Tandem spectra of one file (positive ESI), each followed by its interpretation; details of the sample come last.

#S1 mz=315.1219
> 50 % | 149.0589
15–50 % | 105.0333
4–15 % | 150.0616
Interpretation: Tentatively Diethylene glycol dibenzoate, O=C(OCCOCCOC(=O)c1ccccc1)c1ccccc1 (C18H18O5, [M+H]+). A better scan would help confirm this. (p = 0.56). Elutes at 62 s.
Structure candidates for C18H18O5 [M+H]+, most likely first: Diethylene glycol dibenzoate, O=C(OCCOCCOC(=O)c1ccccc1)c1ccccc1: 0.56 | none of these: 0.44
Peak formulas, by exact mass: m/z 105.0333 C7H5O+ | m/z 149.0589 C9H9O2+

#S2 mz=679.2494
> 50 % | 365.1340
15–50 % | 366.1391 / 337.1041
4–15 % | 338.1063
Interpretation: Ranked ion formulas (unconfirmed): C29H43O18+ (score 0.14, explains 100%). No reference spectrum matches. Elutes at 144 s.

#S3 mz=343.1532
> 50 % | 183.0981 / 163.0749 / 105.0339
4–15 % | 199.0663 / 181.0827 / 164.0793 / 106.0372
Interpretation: Tentative composition C20H23O5+. (p = 0.80). Elutes at 66 s.
Peak formulas, by exact mass: m/z 105.0339 C7H5O+ | m/z 163.0749 C10H11O2+

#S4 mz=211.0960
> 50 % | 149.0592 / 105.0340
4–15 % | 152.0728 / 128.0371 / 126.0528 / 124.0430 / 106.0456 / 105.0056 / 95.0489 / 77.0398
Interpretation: [M+H]+ of C11H14O4, probably 2-(2-Hydroxyethoxy)ethyl benzoate, O=C(OCCOCCO)c1ccccc1. Class: Benzene and substituted derivatives. (p = 0.73). Elutes at 23 s.
Structure candidates for C11H14O4 [M+H]+, most likely first: 2-(2-Hydroxyethoxy)ethyl benzoate, O=C(OCCOCCO)c1ccccc1: 0.73 | none of these: 0.27
Peak formulas, by exact mass: m/z 77.0398 C6H5+ phenyl | m/z 95.0489 C6H7O+ | m/z 105.0340 C7H5O+ benzoyl | m/z 149.0592 C9H9O2+ (piece *CCOC(=O)c1ccccc1)

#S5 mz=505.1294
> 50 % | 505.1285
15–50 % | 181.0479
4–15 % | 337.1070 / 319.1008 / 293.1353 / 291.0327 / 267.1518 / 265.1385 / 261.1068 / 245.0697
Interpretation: Tentatively COc1cc(OC2OC(COC(=O)c3cc(OC)c(O)c(OC)c3)C(O)C(O)C2O)ccc1O or a related isomer (C22H26O12, [M+Na]+). (p = 0.52). Elutes at 198 s.
Structure candidates for C22H26O12 [M+Na]+, most likely first: 4-Hydroxy-2-methoxyphenol 1-O-(6-O-syringoyl)glucoside, COc1cc(O)ccc1OC1OC(COC(=O)c2cc(OC)c(O)c(OC)c2)C(O)C(O)C1O: 0.18 | COc1cc(OC2OC(COC(=O)c3cc(OC)c(O)c(OC)c3)C(O)C(O)C2O)ccc1O: 0.07 | none of these: 0.75
Peak formulas, by exact mass: m/z 293.1353 C14H22NaO5+ | m/z 505.1285 C22H26NaO12+ (precursor)

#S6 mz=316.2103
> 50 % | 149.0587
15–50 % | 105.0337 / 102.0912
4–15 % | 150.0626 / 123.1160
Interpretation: Likely formula C16H29NO5 ([M+H]+, ion C16H30NO5+). A better scan would help confirm this. (p = 0.83). Elutes at 142 s.
Structure candidates for C16H29NO5 [M+H]+, most likely first: COC(=O)CCC(=O)OCCN1C(C)(C)CC(O)CC1(C)C: 0.09 | CC1(C)CC(OC(=O)CCCC(=O)O)CC(C)(C)N1CCO (in silico): 0.03 | none of these: 0.88
Peak formulas, by exact mass: m/z 102.0912 C5H12NO+ | m/z 105.0337 C7H5O+ | m/z 123.1160 C9H15+ | m/z 149.0587 C9H9O2+

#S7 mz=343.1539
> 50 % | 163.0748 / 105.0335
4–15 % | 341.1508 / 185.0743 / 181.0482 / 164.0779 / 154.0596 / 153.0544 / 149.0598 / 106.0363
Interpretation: Tentatively Di(propylene glycol) dibenzoate, CC(COCC(C)OC(=O)c1ccccc1)OC(=O)c1ccccc1 (C20H22O5, [M+H]+). Class: Benzene and substituted derivatives. (p = 0.59). Elutes at 139 s.
Structure candidates for C20H22O5 [M+H]+, most likely first: Di(propylene glycol) dibenzoate, CC(COCC(C)OC(=O)c1ccccc1)OC(=O)c1ccccc1: 0.59 | 2-(2-benzoyloxypropoxy)propyl benzoate, CC(COC(=O)c1ccccc1)OCC(C)OC(=O)c1ccccc1: 0.11 | 3-(3-benzoyloxypropoxy)propyl benzoate, O=C(OCCCOCCCOC(=O)c1ccccc1)c1ccccc1: 0.10 | 2-(1-benzoyloxypropan-2-yloxy)propyl benzoate, CC(COC(=O)c1ccccc1)OC(C)COC(=O)c1ccccc1: 0.09 | none of these: 0.11
Peak formulas, by exact mass: m/z 105.0335 C7H5O+ | m/z 149.0598 C9H9O2+ | m/z 153.0544 C8H9O3+ | m/z 163.0748 C10H11O2+ | m/z 181.0482 C9H9O4+

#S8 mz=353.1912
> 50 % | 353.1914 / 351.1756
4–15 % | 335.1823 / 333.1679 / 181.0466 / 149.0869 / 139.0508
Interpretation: Mass differences fit H2O to 335.1823. Ranked ion formulas (unconfirmed): C14H29N2O8+ (score 0.73, explains 89%); C15H33N2O3S2+ (score 0.13, explains 100%). The first would be C14H28N2O8 as [M+H]+. Under C14H29N2O8+: fragments: 335.1823 C14H27N2O7+, 181.0466 C4H9N2O6+, 139.0508 C6H7N2O2+. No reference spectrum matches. Elutes at 198 s.

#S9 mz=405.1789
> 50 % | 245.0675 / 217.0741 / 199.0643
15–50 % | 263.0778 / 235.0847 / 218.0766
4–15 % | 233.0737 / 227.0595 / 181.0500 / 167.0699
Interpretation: Ranked ion formulas (unconfirmed): C19H25N4O6+ (score 0.11, explains 93%). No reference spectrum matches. Elutes at 61 s.

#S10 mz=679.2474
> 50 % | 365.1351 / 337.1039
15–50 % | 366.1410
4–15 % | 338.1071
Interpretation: Ranked ion formulas (unconfirmed): C29H43O18+ (score 0.26, explains 100%). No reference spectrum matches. Elutes at 113 s.

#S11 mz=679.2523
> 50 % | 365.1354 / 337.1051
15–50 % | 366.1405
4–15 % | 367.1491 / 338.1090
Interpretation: Ranked ion formulas (unconfirmed): C40H39O10+ (score 0.15, explains 93%). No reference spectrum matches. Elutes at 8 s.

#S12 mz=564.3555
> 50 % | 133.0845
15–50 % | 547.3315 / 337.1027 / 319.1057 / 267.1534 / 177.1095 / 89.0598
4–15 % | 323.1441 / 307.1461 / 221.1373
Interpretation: [M+NH4]+ of C24H50O13, probably dodecaethylene glycol, OCCOCCOCCOCCOCCOCCOCCOCCOCCOCCOCCOCCO. Class: Organooxygen compounds. (p = 0.82). Elutes at 199 s.
Structure candidates for C24H50O13 [M+NH4]+, most likely first: dodecaethylene glycol, OCCOCCOCCOCCOCCOCCOCCOCCOCCOCCOCCOCCO: 0.82 | none of these: 0.18
Peak formulas, by exact mass: m/z 89.0598 C4H9O2+ (piece *CCOCCO) | m/z 133.0845 C6H13O3+ (piece *CCOCCOCCO) | m/z 221.1373 C10H21O5+ (piece *CCOCCOCCOCCOCCO) | m/z 547.3315 C24H51O13+

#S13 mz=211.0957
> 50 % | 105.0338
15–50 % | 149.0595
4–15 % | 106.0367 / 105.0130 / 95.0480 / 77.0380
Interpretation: [M+H]+ of C11H14O4, probably 2-(2-Hydroxyethoxy)ethyl benzoate, O=C(OCCOCCO)c1ccccc1. Class: Benzene and substituted derivatives. (p = 0.74). Elutes at 103 s.
Structure candidates for C11H14O4 [M+H]+, most likely first: 2-(2-Hydroxyethoxy)ethyl benzoate, O=C(OCCOCCO)c1ccccc1: 0.74 | none of these: 0.26
Peak formulas, by exact mass: m/z 77.0380 C6H5+ phenyl | m/z 95.0480 C6H7O+ | m/z 105.0338 C7H5O+ benzoyl | m/z 149.0595 C9H9O2+ (piece *CCOC(=O)c1ccccc1)

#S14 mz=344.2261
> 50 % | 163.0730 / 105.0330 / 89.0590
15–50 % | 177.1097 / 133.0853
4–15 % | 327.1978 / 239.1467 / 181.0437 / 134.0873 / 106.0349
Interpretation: [M+NH4]+ of C14H30O8, probably heptaethylene glycol, OCCOCCOCCOCCOCCOCCOCCO. Class: Organooxygen compounds. (p = 0.88). Elutes at 158 s.
Structure candidates for C14H30O8 [M+NH4]+, most likely first: heptaethylene glycol, OCCOCCOCCOCCOCCOCCOCCO: 0.88 | none of these: 0.12
Peak formulas, by exact mass: m/z 89.0590 C4H9O2+ (piece *CCOCCO) | m/z 105.0330 C7H5O+ | m/z 133.0853 C6H13O3+ (piece *CCOCCOCCO) | m/z 239.1467 C10H23O6+ (piece *OCCOCCOCCOCCOCCO)

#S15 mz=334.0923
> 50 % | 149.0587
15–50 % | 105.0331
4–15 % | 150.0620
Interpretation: Formula: undetermined. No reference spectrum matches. Elutes at 128 s.

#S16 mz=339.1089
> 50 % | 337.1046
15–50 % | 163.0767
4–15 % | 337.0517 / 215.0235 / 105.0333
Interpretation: Tentatively Diethylene glycol dibenzoate, O=C(OCCOCCOC(=O)c1ccccc1)c1ccccc1 (C18H18O5, [M+Na]+). What was isolated is the M+2 isotope of that ion. (p = 0.59). Elutes at 11 s.

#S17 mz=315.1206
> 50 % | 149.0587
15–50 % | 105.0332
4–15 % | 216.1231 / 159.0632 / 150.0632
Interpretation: [M+H]+ of C18H18O5, probably Diethylene glycol dibenzoate, O=C(OCCOCCOC(=O)c1ccccc1)c1ccccc1. A better scan would help confirm this. (p = 0.82). Elutes at 93 s.
Structure candidates for C18H18O5 [M+H]+, most likely first: Diethylene glycol dibenzoate, O=C(OCCOCCOC(=O)c1ccccc1)c1ccccc1: 0.82 | none of these: 0.18
Peak formulas, by exact mass: m/z 105.0332 C7H5O+ benzoyl | m/z 149.0587 C9H9O2+ (piece *CCOC(=O)c1ccccc1)

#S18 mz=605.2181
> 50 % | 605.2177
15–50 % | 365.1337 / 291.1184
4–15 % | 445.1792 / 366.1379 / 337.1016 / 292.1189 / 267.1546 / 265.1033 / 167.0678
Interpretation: Likely Lyoniresinol 9'-glucoside, COc1cc(C2c3c(cc(OC)c(O)c3OC)CC(CO)C2COC2OC(CO)C(O)C(O)C2O)cc(OC)c1O or a close isomer (C28H38O13, [M+Na]+). Class: Lignan glycosides. (p = 0.72). Elutes at 190 s.
Structure candidates for C28H38O13 [M+Na]+, most likely first: Lyoniresinol 9'-glucoside, COc1cc(C2c3c(cc(OC)c(O)c3OC)CC(CO)C2COC2OC(CO)C(O)C(O)C2O)cc(OC)c1O: 0.72 | Lyoniresinol 9-glucoside, COc1cc(C2c3c(cc(OC)c(O)c3OC)CC(COC3OC(CO)C(O)C(O)C3O)C2CO)cc(OC)c1O: 0.03 | none of these: 0.25
Peak formulas, by exact mass: m/z 167.0678 C7H12NaO3+ | m/z 267.1546 C13H24NaO4+ | m/z 445.1792 C22H30NaO8+ | m/z 605.2177 C28H38NaO13+ (precursor)

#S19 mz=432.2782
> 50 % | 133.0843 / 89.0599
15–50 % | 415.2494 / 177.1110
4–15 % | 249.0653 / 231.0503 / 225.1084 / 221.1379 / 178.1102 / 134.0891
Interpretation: [M+NH4]+ of C18H38O10, probably Nonaethylene glycol, OCCOCCOCCOCCOCCOCCOCCOCCOCCO. Class: Organooxygen compounds. (p = 0.85). Elutes at 179 s.
Structure candidates for C18H38O10 [M+NH4]+, most likely first: Nonaethylene glycol, OCCOCCOCCOCCOCCOCCOCCOCCOCCO: 0.85 | none of these: 0.15
Peak formulas, by exact mass: m/z 89.0599 C4H9O2+ (piece *CCOCCO) | m/z 133.0843 C6H13O3+ (piece *CCOCCOCCO) | m/z 177.1110 C8H17O4+ (piece *CCOCCOCCOCCO) | m/z 221.1379 C10H21O5+ (piece *CCOCCOCCOCCOCCO)

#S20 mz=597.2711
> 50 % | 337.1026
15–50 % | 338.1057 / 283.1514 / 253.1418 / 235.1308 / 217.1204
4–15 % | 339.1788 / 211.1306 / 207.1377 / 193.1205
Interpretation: Likely formula C29H36N6O8 ([M+H]+, ion C29H37N6O8+). A better scan would help confirm this. (p = 0.75). Elutes at 197 s.

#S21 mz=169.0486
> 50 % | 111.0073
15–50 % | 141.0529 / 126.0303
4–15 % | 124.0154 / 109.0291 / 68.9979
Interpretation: Tentatively 2,6-Dimethoxyquinone, COC1=CC(=O)C=C(OC)C1=O (C8H8O4, [M+H]+). Class: Organooxygen compounds. (p = 0.60). Elutes at 109 s.
Structure candidates for C8H8O4 [M+H]+, most likely first: 2,6-Dimethoxyquinone, COC1=CC(=O)C=C(OC)C1=O: 0.60 | 2,5-Dimethoxy-1,4-benzoquinone, COC1=CC(=O)C(OC)=CC1=O: 0.14 | 4,5-dimethoxycyclohexa-3,5-diene-1,2-dione, COC1=CC(=O)C(=O)C=C1OC: 0.05 | 3,5-dimethoxycyclohexa-3,5-diene-1,2-dione, COC1=CC(=O)C(=O)C(OC)=C1: 0.04 | none of these: 0.17
Peak formulas, by exact mass: m/z 68.9979 C3HO2+ | m/z 109.0291 C6H5O2+ | m/z 111.0073 C5H3O3+

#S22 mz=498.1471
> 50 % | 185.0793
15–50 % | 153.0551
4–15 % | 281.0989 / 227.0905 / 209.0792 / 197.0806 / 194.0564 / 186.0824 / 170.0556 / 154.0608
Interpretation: Tentative composition C19H29N3NaO9S+. This ion alone may not settle the call. (p = 0.84). Elutes at 153 s.
Peak formulas, by exact mass: m/z 153.0551 C8H9O3+

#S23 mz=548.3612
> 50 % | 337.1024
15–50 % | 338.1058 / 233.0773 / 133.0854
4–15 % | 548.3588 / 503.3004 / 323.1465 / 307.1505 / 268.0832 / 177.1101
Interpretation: The ion is C24H54NO12+. A better scan would help confirm this. Some main peaks are unassigned, so the spectrum may be mixed. Elutes at 193 s.

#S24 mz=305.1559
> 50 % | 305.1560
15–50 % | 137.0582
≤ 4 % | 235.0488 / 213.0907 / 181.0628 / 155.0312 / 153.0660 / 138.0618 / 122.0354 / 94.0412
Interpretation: [M+Na]+ of C12H26O7, probably Hexaethylene glycol, OCCOCCOCCOCCOCCOCCO. This ion alone may not settle the call. (p = 0.78). Elutes at 125 s.

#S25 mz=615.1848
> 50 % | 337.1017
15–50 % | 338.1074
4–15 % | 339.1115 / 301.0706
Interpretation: Ranked ion formulas (unconfirmed): C34H31O11+ (score 0.15, explains 100%). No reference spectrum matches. Elutes at 164 s.

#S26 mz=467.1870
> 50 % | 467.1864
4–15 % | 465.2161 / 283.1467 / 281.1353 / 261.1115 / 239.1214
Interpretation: Likely dihydrophaseic acid 4-O-glucoside, CC(C=CC1(O)C2(C)COC1(C)CC(OC1OC(CO)C(O)C(O)C1O)C2)=CC(=O)O or a close isomer (C21H32O10, [M+Na]+). Class: Prenol lipids. This ion alone may not settle the call. (p = 0.74). Elutes at 176 s.
Peak formulas, by exact mass: m/z 281.1353 C13H22NaO5+ | m/z 467.1864 C21H32NaO10+ (precursor)

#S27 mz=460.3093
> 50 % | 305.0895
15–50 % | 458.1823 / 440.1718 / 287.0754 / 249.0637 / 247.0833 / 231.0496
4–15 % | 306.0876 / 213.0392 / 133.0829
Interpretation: Tentative composition C20H46NO10+. A better scan would help confirm this. Some main peaks are unassigned, so the spectrum may be mixed. Elutes at 180 s.

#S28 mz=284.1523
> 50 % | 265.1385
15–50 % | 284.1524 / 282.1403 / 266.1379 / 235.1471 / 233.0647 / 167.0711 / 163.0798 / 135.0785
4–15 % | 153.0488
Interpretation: Tentative composition C13H24NaO5+. What was isolated is the M+1 isotope of that ion. Elutes at 168 s.

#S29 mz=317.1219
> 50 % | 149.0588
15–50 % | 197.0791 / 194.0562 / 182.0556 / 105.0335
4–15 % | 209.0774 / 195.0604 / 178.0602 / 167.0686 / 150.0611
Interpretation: Tentative composition C14H21O8+. This spectrum alone may not be enough to confirm it. (p = 0.60). Elutes at 152 s.
Peak formulas, by exact mass: m/z 105.0335 C7H5O+ | m/z 149.0588 C9H9O2+ | m/z 197.0791 C10H13O4+

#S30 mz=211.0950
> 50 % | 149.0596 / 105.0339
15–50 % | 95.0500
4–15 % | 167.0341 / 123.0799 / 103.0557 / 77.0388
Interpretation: [M+H]+ of C11H14O4, probably 2-(2-Hydroxyethoxy)ethyl benzoate, O=C(OCCOCCO)c1ccccc1. Class: Benzene and substituted derivatives. (p = 0.74). Elutes at 83 s.
Structure candidates for C11H14O4 [M+H]+, most likely first: 2-(2-Hydroxyethoxy)ethyl benzoate, O=C(OCCOCCO)c1ccccc1: 0.74 | none of these: 0.26
Peak formulas, by exact mass: m/z 77.0388 C6H5+ phenyl | m/z 95.0500 C6H7O+ | m/z 103.0557 C8H7+ | m/z 105.0339 C7H5O+ benzoyl | m/z 123.0799 C8H11O+ | m/z 149.0596 C9H9O2+ (piece *CCOC(=O)c1ccccc1) | m/z 167.0341 C8H7O4+

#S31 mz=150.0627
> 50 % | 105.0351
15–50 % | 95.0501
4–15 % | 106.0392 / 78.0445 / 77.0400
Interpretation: The ion is C9H9O2+. What was isolated is the M+1 isotope of that ion. (p = 0.97). Elutes at 43 s.

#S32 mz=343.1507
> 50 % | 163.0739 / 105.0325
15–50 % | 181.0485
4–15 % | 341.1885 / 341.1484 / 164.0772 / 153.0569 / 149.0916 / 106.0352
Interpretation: Tentatively Di(propylene glycol) dibenzoate, CC(COCC(C)OC(=O)c1ccccc1)OC(=O)c1ccccc1 (C20H22O5, [M+H]+). Class: Benzene and substituted derivatives. (p = 0.60). Elutes at 177 s.
Structure candidates for C20H22O5 [M+H]+, most likely first: Di(propylene glycol) dibenzoate, CC(COCC(C)OC(=O)c1ccccc1)OC(=O)c1ccccc1: 0.60 | 2-(2-benzoyloxypropoxy)propyl benzoate, CC(COC(=O)c1ccccc1)OCC(C)OC(=O)c1ccccc1: 0.11 | 3-(3-benzoyloxypropoxy)propyl benzoate, O=C(OCCCOCCCOC(=O)c1ccccc1)c1ccccc1: 0.10 | 2-(1-benzoyloxypropan-2-yloxy)propyl benzoate, CC(COC(=O)c1ccccc1)OC(C)COC(=O)c1ccccc1: 0.09 | none of these: 0.10
Peak formulas, by exact mass: m/z 105.0325 C7H5O+ | m/z 163.0739 C10H11O2+ | m/z 181.0485 C9H9O4+

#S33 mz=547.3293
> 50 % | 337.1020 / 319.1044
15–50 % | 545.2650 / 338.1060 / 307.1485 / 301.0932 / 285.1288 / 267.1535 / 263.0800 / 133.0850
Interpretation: The ion is C24H51O13+. A better scan would help confirm this. Elutes at 200 s.

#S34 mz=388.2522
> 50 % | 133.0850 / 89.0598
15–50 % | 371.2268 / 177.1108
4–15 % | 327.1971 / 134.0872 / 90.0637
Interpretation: [M+NH4]+ of C16H34O9, probably Octaethylene glycol, OCCOCCOCCOCCOCCOCCOCCOCCO. Class: Organooxygen compounds. (p = 0.90). Elutes at 170 s.
Structure candidates for C16H34O9 [M+NH4]+, most likely first: Octaethylene glycol, OCCOCCOCCOCCOCCOCCOCCOCCO: 0.90 | none of these: 0.10
Peak formulas, by exact mass: m/z 89.0598 C4H9O2+ (piece *CCOCCO) | m/z 133.0850 C6H13O3+ (piece *CCOCCOCCO) | m/z 177.1108 C8H17O4+ (piece *CCOCCOCCOCCO) | m/z 371.2268 C16H35O9+

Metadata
Source: Homo sapiens
MS platform: maXis
Preparation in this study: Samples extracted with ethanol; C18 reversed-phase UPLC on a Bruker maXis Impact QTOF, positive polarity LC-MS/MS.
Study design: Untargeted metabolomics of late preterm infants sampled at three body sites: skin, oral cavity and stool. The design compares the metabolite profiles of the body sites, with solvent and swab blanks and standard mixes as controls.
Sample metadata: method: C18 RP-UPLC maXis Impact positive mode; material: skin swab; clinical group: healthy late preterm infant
